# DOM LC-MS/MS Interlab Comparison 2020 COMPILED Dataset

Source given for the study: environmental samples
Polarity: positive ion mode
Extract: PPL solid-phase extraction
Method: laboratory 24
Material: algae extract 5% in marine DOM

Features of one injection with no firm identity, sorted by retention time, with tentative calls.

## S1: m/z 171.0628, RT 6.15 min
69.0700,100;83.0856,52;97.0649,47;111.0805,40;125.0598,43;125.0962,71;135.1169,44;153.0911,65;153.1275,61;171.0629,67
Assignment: Likely formula C6H12O4 ([M+Na]+, ion C6H12NaO4+).

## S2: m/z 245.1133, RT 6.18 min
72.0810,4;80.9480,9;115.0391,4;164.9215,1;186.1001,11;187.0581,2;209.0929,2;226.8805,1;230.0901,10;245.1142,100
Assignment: Likely palythine, COC1C(=N)CC(O)(CO)CC1=NCC(=O)O (C10H16N2O5, [M+H]+). Class: Carboxylic acids and derivatives. Estimated probability 0.83.
Assigned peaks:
- 245.1142 C10H17N2O5+ precursor
- 230.0901 C9H14N2O5+•
- 209.0929 C10H13N2O3+ (2 H2O lost)
- 115.0391 C5H7O3+
- 72.0810 C4H10N+
Possible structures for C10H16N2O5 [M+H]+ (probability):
- palythine, COC1C(=N)CC(O)(CO)CC1=NCC(=O)O: 83%
- something else: 17%

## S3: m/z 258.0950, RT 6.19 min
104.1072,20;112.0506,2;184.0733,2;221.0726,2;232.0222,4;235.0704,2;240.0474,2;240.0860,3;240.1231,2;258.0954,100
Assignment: [M+Na]+ of C9H17NO6; a weak lead is Methyl 2-acetamido-2-deoxy-glucopyranoside, COC1OC(CO)C(O)C(O)C1NC(C)=O or something close to it. Class: Organooxygen compounds. Another ion of the same compound would help confirm this. Estimated probability 0.57.
Assigned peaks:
- 258.0954 C9H17NNaO6+ precursor
- 104.1072 C5H14NO+

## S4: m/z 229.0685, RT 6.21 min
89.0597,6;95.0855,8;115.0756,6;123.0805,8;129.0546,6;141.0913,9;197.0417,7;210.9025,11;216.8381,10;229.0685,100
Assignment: Losses from the precursor: CH4O to 197.0417. By mass alone: 129.0546 C6H9O3+, 115.0756 C6H11O2+, 89.0597 C4H9O2+.

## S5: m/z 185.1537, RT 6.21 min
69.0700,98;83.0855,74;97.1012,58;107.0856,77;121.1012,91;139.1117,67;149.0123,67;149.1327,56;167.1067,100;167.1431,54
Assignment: Ion formula C11H21O2+; adduct and structure open. Estimated probability 1.00.
Assigned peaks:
- 167.1431 C11H19O+ (H2O lost)
- 149.1327 C11H17+ (2 H2O lost)
- 139.1117 C9H15O+ (C2H6O lost)
- 121.1012 C9H13+ (C2H8O2 lost)
- 107.0856 C8H11+ (C3H10O2 lost)
- 97.1012 C7H13+ (C4H8O2 lost)
- 83.0855 C6H11+
- 69.0700 C5H9+

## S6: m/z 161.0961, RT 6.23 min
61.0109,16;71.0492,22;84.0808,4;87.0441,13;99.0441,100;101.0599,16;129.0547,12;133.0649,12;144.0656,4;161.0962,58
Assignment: Ion formula C11H13O+; adduct and structure open. May be an in-source fragment.

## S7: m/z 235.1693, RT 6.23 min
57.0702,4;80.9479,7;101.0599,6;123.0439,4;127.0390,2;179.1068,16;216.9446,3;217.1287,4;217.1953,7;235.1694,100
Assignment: Likely formula C15H22O2 ([M+H]+, ion C15H23O2+). Estimated probability 0.72.
Assigned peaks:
- 235.1694 C15H23O2+ precursor
- 179.1068 C11H15O2+ (C4H8 lost)
- 123.0439 C7H7O2+
- 101.0599 C5H9O2+
- 57.0702 C4H9+
Possible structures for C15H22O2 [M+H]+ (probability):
- 3,5-Di-tert-butylsalicylaldehyde, CC(C)(C)c1cc(C=O)c(O)c(C(C)(C)C)c1: 9%
- 3,5-Ditert-butyl-4-hydroxybenzaldehyde, CC(C)(C)c1cc(C=O)cc(C(C)(C)C)c1O: 7%
- something else: 84%

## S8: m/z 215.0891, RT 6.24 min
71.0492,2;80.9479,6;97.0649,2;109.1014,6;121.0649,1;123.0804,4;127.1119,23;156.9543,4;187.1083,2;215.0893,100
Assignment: Likely formula C8H16O5 ([M+Na]+, ion C8H16NaO5+). Estimated probability 0.83.
Assigned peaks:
- 215.0893 C8H16NaO5+ precursor
- 123.0804 C8H11O+ (H5NaO4 lost)
- 121.0649 C8H9O+ (H7NaO4 lost)
- 97.0649 C6H9O+
- 71.0492 C4H7O+

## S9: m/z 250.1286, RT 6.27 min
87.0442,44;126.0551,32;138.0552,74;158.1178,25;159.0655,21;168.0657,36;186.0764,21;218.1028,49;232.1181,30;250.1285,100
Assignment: Likely formula C10H19NO6 ([M+H]+, ion C10H20NO6+). Estimated probability 0.88.
Assigned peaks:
- 250.1285 C10H20NO6+ precursor
- 232.1181 C10H18NO5+ (H2O lost)
- 218.1028 C9H16NO5+ (CH4O lost)
- 186.0764 C8H12NO4+ (C2H8O2 lost)
- 168.0657 C8H10NO3+ (C2H10O3 lost)
- 159.0655 C7H11O4+ (C3H9NO2 lost)
- 158.1178 C8H16NO2+ (C2H4O4 lost)
- 138.0552 C7H8NO2+
- 126.0551 C6H8NO2+
- 87.0442 C4H7O2+

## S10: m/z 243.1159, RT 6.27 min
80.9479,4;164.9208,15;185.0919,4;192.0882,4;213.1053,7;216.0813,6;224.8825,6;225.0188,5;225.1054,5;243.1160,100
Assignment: Losses from the precursor: H2O to 225.1054, CH2O to 213.1053.

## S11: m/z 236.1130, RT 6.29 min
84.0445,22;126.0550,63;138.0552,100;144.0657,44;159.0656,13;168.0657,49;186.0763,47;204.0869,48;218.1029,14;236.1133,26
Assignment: Likely Methyl 2-acetamido-2-deoxy-glucopyranoside, COC1OC(CO)C(O)C(O)C1NC(C)=O or a close isomer (C9H17NO6, [M+H]+). Estimated probability 0.75.
Assigned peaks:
- 236.1133 C9H18NO6+ precursor
- 218.1029 C9H16NO5+ (H2O lost)
- 204.0869 C8H14NO5+ (CH4O lost)
- 186.0763 C8H12NO4+ (CH6O2 lost)
- 168.0657 C8H10NO3+ (CH8O3 lost)
- 159.0656 C7H11O4+ (C2H7NO2 lost)
- 144.0657 C6H10NO3+ (C3H8O3 lost)
- 138.0552 C7H8NO2+ (C2H10O4 lost)
- 126.0550 C6H8NO2+
- 84.0445 C4H6NO+

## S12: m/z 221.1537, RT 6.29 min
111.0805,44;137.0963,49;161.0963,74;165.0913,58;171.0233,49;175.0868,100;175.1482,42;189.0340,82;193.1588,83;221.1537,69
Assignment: Likely formula C14H20O2 ([M+H]+, ion C14H21O2+). Estimated probability 0.87.
Assigned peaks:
- 221.1537 C14H21O2+ precursor
- 193.1588 C13H21O+ (CO lost)
- 175.1482 C13H19+ (CH2O2 lost)
- 165.0913 C10H13O2+ (C4H8 lost)
- 161.0963 C11H13O+ (C3H8O lost)
- 137.0963 C9H13O+ (C5H8O lost)
- 111.0805 C7H11O+

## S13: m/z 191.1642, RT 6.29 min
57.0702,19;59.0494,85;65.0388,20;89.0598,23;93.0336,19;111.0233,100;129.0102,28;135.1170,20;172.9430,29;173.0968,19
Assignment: Likely formula C10H22O3 ([M+H]+, ion C10H23O3+).

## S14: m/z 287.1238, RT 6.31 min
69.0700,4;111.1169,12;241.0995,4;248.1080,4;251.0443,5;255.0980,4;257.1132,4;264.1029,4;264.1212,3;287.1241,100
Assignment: Losses from the precursor: CH2O to 257.1132, CH4O to 255.0980. By mass alone: 111.1169 C8H15+, 69.0700 C5H9+.

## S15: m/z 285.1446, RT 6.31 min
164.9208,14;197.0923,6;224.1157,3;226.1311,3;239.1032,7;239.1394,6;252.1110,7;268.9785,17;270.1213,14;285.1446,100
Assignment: Best ion formula, uncertain: C13H21N2O5+. Estimated probability 0.67.
Assigned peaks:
- 285.1446 C13H21N2O5+ precursor
- 270.1213 C12H18N2O5+•
- 252.1110 C12H16N2O4+•
- 239.1394 C12H19N2O3+ (CH2O2 lost)
- 239.1032 C11H15N2O4+ (C2H6O lost)
- 226.1311 C11H18N2O3+•
- 224.1157 C11H16N2O3+•
- 197.0923 C9H13N2O3+ (C4H8O2 lost)
